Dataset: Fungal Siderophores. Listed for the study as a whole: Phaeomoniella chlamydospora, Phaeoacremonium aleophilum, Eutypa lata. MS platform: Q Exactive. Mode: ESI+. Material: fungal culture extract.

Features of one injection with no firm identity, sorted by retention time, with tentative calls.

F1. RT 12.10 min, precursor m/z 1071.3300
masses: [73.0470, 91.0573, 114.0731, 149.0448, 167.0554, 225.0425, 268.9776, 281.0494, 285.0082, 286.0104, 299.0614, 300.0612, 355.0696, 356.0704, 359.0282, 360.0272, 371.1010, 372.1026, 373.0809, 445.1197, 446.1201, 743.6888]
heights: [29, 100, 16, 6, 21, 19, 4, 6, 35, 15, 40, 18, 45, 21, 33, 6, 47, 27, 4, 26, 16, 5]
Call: Reads as siloxane background ion. (p = 0.95)

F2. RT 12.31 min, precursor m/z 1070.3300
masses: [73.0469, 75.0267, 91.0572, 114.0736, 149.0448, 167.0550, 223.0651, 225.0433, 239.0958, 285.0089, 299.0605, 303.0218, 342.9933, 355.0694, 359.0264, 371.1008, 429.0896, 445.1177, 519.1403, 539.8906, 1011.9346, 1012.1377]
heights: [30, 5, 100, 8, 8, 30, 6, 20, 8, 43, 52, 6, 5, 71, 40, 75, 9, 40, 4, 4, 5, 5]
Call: Reads as siloxane background ion. (p = 0.95)

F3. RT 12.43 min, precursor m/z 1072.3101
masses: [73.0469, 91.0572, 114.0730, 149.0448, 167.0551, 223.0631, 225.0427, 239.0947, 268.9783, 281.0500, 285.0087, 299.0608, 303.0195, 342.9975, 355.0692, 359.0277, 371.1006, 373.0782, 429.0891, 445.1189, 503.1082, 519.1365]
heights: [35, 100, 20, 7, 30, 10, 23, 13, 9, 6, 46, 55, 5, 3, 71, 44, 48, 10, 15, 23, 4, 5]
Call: Reads as siloxane background ion. (p = 0.95)

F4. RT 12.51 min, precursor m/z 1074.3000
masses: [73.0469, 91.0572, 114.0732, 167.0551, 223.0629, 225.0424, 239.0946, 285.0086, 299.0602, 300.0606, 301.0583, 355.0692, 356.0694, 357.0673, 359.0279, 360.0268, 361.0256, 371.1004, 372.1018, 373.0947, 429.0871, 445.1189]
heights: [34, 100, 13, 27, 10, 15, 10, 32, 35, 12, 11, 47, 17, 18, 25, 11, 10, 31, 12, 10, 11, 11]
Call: Reads as siloxane background ion. (p = 0.95)

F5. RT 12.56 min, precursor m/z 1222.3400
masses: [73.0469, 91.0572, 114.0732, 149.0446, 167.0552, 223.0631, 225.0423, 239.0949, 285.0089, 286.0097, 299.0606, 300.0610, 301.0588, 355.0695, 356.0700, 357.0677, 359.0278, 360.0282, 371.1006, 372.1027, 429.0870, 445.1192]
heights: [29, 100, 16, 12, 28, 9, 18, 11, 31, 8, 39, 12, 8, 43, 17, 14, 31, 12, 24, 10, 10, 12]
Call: Reads as siloxane background ion. (p = 0.95)

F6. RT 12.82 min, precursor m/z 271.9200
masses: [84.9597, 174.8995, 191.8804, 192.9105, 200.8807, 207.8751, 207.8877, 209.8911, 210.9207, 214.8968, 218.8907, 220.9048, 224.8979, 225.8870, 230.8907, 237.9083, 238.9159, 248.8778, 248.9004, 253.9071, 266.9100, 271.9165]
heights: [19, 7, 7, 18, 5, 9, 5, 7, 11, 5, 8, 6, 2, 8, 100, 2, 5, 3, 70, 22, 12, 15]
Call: Reads as inorganic or metal-containing ion. (p = 0.80)
